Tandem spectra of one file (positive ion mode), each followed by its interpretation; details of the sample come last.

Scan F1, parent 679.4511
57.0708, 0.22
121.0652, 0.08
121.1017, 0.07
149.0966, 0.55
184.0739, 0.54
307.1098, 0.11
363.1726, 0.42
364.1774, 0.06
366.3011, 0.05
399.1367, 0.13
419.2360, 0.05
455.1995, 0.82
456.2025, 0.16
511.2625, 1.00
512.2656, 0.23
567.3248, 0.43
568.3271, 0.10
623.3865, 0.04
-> Small ions: 121.1017 C9H13+, 121.0652 C8H9O+, 57.0708 C4H9+. Retention 7.7 min.

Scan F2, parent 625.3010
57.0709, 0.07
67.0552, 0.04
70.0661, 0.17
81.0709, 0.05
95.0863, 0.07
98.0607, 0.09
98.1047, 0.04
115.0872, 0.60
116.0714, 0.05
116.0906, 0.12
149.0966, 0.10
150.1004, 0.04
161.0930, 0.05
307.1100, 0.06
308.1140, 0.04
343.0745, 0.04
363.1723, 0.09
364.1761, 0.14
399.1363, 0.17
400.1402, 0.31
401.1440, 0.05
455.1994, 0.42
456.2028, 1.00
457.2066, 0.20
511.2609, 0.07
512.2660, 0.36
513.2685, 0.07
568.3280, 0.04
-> Small ions: 116.0714 C5H10NO2+, 115.0872 C5H11N2O+, 98.0607 C5H8NO+, 95.0863 C7H11+, 81.0709 C6H9+, 70.0661 C4H8N+. Commonly read as 70.0661 (proline immonium), though other structures fit. Retention 7.7 min.

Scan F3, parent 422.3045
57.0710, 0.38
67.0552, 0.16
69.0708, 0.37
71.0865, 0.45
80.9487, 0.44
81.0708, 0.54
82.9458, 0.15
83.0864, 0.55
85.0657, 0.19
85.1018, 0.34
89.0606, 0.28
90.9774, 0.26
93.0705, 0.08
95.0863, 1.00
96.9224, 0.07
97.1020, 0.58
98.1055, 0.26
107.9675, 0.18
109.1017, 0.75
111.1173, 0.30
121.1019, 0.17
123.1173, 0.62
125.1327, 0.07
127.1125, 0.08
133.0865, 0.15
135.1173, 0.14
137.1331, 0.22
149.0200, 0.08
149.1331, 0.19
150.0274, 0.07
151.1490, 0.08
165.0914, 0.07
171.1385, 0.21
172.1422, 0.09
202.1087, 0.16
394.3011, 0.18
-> Small ions: 151.1490 C11H19+, 149.1331 C11H17+, 137.1331 C10H17+, 135.1173 C10H15+, 133.0865 C6H13O3+, 127.1125 C8H15O+, 125.1327 C9H17+, 121.1019 C9H13+, 111.1173 C8H15+, 109.1017 C8H13+, 97.1020 C7H13+, 95.0863 C7H11+, 93.0705 C7H9+, 89.0606 C4H9O2+, 85.1018 C6H13+, 85.0657 C5H9O+, 83.0864 C6H11+, 81.0708 C6H9+, 71.0865 C5H11+, 69.0708 C5H9+, 67.0552 C5H7+. Commonly read as 89.0606 (polyethylene glycol unit), though other structures fit. Retention 7.7 min.

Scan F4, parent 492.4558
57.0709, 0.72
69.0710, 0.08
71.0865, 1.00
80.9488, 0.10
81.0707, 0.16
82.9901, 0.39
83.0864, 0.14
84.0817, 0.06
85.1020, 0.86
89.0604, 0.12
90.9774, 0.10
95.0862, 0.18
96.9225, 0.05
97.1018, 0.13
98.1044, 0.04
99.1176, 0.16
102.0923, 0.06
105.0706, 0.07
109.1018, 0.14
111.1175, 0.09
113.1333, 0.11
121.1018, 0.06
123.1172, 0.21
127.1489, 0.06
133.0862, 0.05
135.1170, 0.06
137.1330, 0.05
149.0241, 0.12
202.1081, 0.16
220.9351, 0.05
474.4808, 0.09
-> Small ions: 137.1330 C10H17+, 135.1170 C10H15+, 127.1489 C9H19+, 121.1018 C9H13+, 113.1333 C8H17+, 111.1175 C8H15+, 109.1018 C8H13+, 105.0706 C8H9+, 102.0923 C5H12NO+, 99.1176 C7H15+, 97.1018 C7H13+, 95.0862 C7H11+, 89.0604 C4H9O2+, 85.1020 C6H13+, 84.0817 C5H10N+, 83.0864 C6H11+, 81.0707 C6H9+, 71.0865 C5H11+, 69.0710 C5H9+, 57.0709 C4H9+. Formula candidates: C35H58N+ 0.31. Retention 7.7 min.

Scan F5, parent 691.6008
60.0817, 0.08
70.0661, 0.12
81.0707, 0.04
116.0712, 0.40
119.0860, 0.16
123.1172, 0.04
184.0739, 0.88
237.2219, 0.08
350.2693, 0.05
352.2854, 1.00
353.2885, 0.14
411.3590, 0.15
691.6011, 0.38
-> Small ions: 119.0860 C9H11+, 116.0712 C5H10NO2+, 70.0661 C4H8N+, 60.0817 C3H10N+. Retention 7.7 min.

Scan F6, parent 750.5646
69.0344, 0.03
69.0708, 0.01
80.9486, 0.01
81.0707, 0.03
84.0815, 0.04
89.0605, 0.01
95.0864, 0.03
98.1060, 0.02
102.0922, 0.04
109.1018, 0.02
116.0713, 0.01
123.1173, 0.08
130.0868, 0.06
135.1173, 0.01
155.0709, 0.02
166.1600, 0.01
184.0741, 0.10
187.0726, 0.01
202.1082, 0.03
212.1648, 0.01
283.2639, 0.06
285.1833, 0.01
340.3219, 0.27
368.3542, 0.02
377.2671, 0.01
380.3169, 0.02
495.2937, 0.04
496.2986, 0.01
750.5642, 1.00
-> Formula candidates: C40H81NO9P+ 0.75. If right, neutral C40H80NO9P, [M+H]+. Assuming C40H81NO9P+: assigned ions: 380.3169 C23H42NO3+, 368.3542 C23H46NO2+, 340.3219 C21H42NO2+, 285.1833 C12H30O5P+, 283.2639 C18H35O2+, 212.1648 C12H22NO2+, 202.1082 C9H16NO4+, 184.0741 C5H15NO4P+, 166.1600 C11H20N+, 155.0709 C8H11O3+, 135.1173 C10H15+, 130.0868 C6H12NO2+, 116.0713 C5H10NO2+, 109.1018 C8H13+, 102.0922 C5H12NO+, 95.0864 C7H11+, 84.0815 C5H10N+, 81.0707 C6H9+, 69.0708 C5H9+, 69.0344 C4H5O+. Retention 7.7 min.

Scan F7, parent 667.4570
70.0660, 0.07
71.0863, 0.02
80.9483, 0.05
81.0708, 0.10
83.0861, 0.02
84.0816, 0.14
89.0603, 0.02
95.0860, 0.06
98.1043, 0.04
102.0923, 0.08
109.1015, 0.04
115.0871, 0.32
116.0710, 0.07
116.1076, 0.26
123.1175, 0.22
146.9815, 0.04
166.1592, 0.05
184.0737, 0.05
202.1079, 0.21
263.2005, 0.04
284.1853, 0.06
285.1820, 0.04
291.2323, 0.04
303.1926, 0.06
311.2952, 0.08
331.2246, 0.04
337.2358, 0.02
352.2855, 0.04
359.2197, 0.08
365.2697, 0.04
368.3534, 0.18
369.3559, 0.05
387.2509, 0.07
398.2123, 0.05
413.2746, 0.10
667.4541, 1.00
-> Small ions: 166.1592 C11H20N+, 116.1076 C6H14NO+, 116.0710 C5H10NO2+, 115.0871 C5H11N2O+, 109.1015 C8H13+, 102.0923 C5H12NO+, 95.0860 C7H11+, 89.0603 C4H9O2+, 84.0816 C5H10N+, 83.0861 C6H11+, 81.0708 C6H9+, 71.0863 C5H11+, 70.0660 C4H8N+. Commonly read as 84.0816 (lysine or pipecolate immonium), 70.0660 (proline immonium), though other structures fit. Retention 7.6 min.

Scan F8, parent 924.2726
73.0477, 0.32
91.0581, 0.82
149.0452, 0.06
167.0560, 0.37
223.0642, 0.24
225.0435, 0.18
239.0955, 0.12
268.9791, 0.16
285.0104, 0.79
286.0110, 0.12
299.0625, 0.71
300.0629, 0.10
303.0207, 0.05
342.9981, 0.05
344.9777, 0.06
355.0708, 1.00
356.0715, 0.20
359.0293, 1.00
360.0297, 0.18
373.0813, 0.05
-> Reads as siloxane background ion. Retention 7.6 min.

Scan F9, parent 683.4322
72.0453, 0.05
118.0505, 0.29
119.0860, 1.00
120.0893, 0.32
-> Small ions: 119.0860 C9H11+, 118.0505 C4H8NO3+. Retention 7.6 min.

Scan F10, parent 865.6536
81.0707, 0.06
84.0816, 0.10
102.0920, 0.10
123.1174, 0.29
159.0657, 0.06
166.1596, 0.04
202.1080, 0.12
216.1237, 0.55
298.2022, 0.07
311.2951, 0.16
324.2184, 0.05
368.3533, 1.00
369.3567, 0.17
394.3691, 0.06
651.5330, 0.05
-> Small ions: 102.0920 C5H12NO+, 84.0816 C5H10N+, 81.0707 C6H9+. Retention 7.7 min.

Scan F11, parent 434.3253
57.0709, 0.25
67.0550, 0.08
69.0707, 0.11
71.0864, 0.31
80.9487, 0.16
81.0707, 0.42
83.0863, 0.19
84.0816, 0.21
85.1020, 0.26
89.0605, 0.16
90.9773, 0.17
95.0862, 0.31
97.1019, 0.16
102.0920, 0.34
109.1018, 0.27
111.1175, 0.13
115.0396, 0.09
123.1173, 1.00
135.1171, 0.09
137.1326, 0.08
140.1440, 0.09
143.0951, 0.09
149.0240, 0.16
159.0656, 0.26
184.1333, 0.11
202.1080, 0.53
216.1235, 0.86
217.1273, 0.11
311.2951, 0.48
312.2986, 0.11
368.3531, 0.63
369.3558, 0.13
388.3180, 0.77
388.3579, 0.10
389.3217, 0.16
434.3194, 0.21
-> Small ions: 140.1440 C9H18N+, 137.1326 C10H17+, 135.1171 C10H15+, 115.0396 C5H7O3+, 111.1175 C8H15+, 109.1018 C8H13+, 102.0920 C5H12NO+, 97.1019 C7H13+, 95.0862 C7H11+, 89.0605 C4H9O2+, 85.1020 C6H13+, 84.0816 C5H10N+, 83.0863 C6H11+, 81.0707 C6H9+, 71.0864 C5H11+, 69.0707 C5H9+, 67.0550 C5H7+, 57.0709 C4H9+. Commonly read as 89.0605 (polyethylene glycol unit), 84.0816 (lysine or pipecolate immonium), though other structures fit. Retention 7.6 min.

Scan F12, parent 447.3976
57.0709, 0.73 (C4H9+)
69.0707, 0.04 (C5H9+)
71.0865, 1.00 (C5H11+)
72.0897, 0.05
73.0293, 0.06
80.9487, 0.08
81.0707, 0.10 (C6H9+)
82.9901, 0.43 (H4O3P+)
83.0863, 0.05 (C6H11+)
84.0815, 0.05
85.1020, 0.91 (C6H13+)
89.0605, 0.14
90.9774, 0.07
91.0590, 0.10
95.0864, 0.10 (C7H11+)
97.1018, 0.06 (C7H13+)
98.1090, 0.04
99.1176, 0.11 (C7H15+)
102.0920, 0.07
105.0011, 0.16
109.1021, 0.08 (C8H13+)
123.1172, 0.11
133.0866, 0.06
149.0239, 0.69
150.0273, 0.05
165.0917, 0.12
167.0345, 0.07
167.0564, 0.07
202.1073, 0.10
360.0290, 0.05
361.0258, 0.06
-> Likely formula C26H55O3P ([M+H]+, ion C26H56O3P+). Another ion of the same compound would help confirm this. Retention 7.7 min.

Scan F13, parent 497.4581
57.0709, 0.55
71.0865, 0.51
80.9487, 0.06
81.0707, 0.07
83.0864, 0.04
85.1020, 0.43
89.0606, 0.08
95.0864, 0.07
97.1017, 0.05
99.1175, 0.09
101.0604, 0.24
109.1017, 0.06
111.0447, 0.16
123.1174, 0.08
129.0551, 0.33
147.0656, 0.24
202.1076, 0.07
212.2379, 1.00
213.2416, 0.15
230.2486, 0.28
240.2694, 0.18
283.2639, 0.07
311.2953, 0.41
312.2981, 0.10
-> Small ions: 129.0551 C6H9O3+, 111.0447 C6H7O2+, 109.1017 C8H13+, 101.0604 C5H9O2+, 99.1175 C7H15+, 95.0864 C7H11+, 89.0606 C4H9O2+, 85.1020 C6H13+, 81.0707 C6H9+, 71.0865 C5H11+, 57.0709 C4H9+. Retention 7.6 min.

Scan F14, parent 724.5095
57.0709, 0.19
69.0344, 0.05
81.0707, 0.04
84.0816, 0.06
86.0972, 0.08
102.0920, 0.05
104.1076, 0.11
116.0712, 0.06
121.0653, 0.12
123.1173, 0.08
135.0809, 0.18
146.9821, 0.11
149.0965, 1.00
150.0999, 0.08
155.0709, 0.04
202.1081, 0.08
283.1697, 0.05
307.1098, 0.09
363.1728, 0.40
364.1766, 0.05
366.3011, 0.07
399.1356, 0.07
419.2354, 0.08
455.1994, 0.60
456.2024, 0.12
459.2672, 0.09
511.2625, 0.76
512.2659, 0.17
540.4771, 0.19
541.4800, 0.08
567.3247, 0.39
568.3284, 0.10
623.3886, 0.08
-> Small ions: 121.0653 C8H9O+, 116.0712 C5H10NO2+, 104.1076 C5H14NO+, 102.0920 C5H12NO+, 86.0972 C5H12N+, 84.0816 C5H10N+, 69.0344 C4H5O+, 57.0709 C4H9+. Retention 7.7 min.

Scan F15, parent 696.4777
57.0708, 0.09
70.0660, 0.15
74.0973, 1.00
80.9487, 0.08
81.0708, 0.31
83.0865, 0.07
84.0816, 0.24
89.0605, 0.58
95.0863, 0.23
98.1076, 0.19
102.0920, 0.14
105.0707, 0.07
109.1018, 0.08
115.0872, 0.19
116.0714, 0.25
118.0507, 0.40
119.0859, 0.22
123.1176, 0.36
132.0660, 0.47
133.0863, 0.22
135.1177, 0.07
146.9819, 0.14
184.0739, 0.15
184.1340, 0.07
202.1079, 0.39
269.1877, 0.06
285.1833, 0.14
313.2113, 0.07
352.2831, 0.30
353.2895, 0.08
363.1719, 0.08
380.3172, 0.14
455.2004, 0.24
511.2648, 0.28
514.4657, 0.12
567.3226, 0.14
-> Small ions: 135.1177 C10H15+, 132.0660 C5H10NO3+, 119.0859 C9H11+, 118.0507 C4H8NO3+, 116.0714 C5H10NO2+, 115.0872 C5H11N2O+, 109.1018 C8H13+, 105.0707 C8H9+, 102.0920 C5H12NO+, 95.0863 C7H11+, 89.0605 C4H9O2+, 84.0816 C5H10N+, 83.0865 C6H11+, 81.0708 C6H9+, 74.0973 C4H12N+, 70.0660 C4H8N+, 57.0708 C4H9+. Commonly read as 89.0605 (polyethylene glycol unit), 84.0816 (lysine or pipecolate immonium), though other structures fit. Retention 7.7 min.

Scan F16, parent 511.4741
57.0709, 0.56 (C4H9+)
71.0864, 0.55 (C5H11+)
81.0707, 0.05 (C6H9+)
85.1020, 0.43 (C6H13+)
95.0863, 0.04 (C7H11+)
97.1018, 0.04 (C7H13+)
99.1175, 0.07 (C7H15+)
101.0604, 0.25 (C5H9O2+)
109.1016, 0.04 (C8H13+)
111.0447, 0.19 (C6H7O2+)
121.0655, 0.06 (C8H9O+)
123.1174, 0.05
129.0551, 0.38 (C6H9O3+)
147.0656, 0.33 (C6H11O4+)
149.0966, 0.13 (C10H13O+)
251.0477, 0.08
256.2642, 0.08
283.2639, 0.09 (C18H35O2+)
307.1105, 0.09
343.0739, 0.69
344.0772, 0.11
399.1367, 1.00
400.1402, 0.20
455.1996, 0.44
456.2032, 0.11
-> Composition C32H63O4+; not identified further. Likely class: Fatty Acyls. A better scan would help confirm this. Retention 7.7 min.

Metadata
Sample origin: Mus musculus
Acquired on: Q Exactive Plus
This injection: treatment: untreated control; strain: Neuro-2a; material: cells; dose: 0
Project: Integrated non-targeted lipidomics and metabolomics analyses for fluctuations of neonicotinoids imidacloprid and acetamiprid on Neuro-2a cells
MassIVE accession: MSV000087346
